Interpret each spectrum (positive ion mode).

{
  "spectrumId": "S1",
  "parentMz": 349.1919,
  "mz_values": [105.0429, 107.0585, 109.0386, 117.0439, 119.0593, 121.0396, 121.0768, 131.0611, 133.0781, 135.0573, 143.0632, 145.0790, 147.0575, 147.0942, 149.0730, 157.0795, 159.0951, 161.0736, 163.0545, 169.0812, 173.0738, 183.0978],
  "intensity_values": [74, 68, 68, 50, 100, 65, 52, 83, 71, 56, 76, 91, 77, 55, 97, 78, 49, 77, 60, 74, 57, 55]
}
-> Best ion formula, uncertain: C22H25N2O2+. Another ion of the same compound would help confirm this. Much of the strong signal is not assigned to this ion. It comes off at 56 s.

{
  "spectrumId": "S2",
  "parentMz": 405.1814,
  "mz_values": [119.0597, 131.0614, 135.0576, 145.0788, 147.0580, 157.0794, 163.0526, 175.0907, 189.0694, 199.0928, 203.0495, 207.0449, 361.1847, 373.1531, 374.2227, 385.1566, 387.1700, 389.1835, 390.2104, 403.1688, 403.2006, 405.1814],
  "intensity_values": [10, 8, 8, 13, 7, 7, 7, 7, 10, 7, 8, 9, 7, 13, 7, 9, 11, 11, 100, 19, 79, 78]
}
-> Best ion formula, uncertain: C24H25N2O4+. This scan alone may not settle the call. Much of the strong signal is not assigned to this ion. It comes off at 58 s.

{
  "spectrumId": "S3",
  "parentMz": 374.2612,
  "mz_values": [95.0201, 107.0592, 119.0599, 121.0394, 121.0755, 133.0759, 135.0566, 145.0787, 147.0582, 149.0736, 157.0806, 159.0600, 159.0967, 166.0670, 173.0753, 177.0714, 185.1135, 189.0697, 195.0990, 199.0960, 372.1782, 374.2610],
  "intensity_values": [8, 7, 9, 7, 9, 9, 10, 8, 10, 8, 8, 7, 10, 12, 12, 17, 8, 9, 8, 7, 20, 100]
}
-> By mass alone: 119.0599 C7H7N2+. Formula: undetermined. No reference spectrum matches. It comes off at 61 s.

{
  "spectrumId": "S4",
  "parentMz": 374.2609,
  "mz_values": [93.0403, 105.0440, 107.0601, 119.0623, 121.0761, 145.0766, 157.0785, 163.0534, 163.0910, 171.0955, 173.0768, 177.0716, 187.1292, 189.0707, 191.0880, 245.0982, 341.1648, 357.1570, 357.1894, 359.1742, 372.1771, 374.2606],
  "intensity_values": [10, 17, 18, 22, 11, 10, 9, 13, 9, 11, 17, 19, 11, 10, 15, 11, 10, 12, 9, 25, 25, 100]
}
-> By mass alone: 107.0601 C6H7N2+. Formula: undetermined. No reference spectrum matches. It comes off at 62 s.

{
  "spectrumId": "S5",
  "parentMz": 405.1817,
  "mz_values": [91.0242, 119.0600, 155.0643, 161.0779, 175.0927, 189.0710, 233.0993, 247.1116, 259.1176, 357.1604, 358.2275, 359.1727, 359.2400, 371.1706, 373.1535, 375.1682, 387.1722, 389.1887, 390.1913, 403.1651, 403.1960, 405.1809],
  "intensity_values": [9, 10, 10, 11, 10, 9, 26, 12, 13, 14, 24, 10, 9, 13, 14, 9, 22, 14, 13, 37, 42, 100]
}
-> Best ion formula, uncertain: C24H25N2O4+. This scan alone may not settle the call. It comes off at 63 s.

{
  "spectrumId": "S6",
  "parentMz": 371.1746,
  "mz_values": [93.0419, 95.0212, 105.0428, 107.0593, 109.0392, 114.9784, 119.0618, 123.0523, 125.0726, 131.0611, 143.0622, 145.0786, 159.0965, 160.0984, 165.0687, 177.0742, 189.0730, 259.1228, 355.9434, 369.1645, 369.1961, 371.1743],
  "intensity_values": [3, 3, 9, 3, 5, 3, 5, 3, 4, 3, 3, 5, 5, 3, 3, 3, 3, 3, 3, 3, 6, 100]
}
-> By mass alone: 109.0392 C5H5N2O+. Formula: undetermined. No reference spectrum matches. It comes off at 66 s.

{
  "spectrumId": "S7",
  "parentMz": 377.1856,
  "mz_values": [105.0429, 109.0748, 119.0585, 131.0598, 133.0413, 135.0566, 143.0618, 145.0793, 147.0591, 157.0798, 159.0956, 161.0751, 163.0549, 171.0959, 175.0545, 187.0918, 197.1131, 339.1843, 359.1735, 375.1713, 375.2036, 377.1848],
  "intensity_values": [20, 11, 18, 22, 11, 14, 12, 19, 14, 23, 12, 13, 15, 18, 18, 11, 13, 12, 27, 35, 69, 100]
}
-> Neutral losses: H2O to 359.1735. Formula: undetermined. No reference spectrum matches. It comes off at 67 s.

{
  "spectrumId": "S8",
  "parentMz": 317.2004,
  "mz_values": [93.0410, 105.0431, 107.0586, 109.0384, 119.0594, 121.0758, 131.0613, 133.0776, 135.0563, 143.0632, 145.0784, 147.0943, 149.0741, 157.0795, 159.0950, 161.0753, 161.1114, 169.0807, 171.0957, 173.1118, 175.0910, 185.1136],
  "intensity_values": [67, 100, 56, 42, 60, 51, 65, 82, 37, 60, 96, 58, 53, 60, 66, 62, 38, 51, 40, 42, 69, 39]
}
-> Formula: undetermined. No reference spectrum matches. It comes off at 67 s.

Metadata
Organism: Sarcophyton glaucum
Instrument: maXis
Preparation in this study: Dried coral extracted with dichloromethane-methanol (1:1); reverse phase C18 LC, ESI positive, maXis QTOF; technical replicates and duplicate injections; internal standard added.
This injection: setting: Turtle Cove; extract: dichloromethane-methanol (1:1); strain: S. glaucum clade D; latitude and longitude as deposited: 7.08 N, 134.26 E; material: soft coral crude extract; method: C18 reverse phase, ESI positive, maXis
Project: Sarcophyton coral samples from Palau
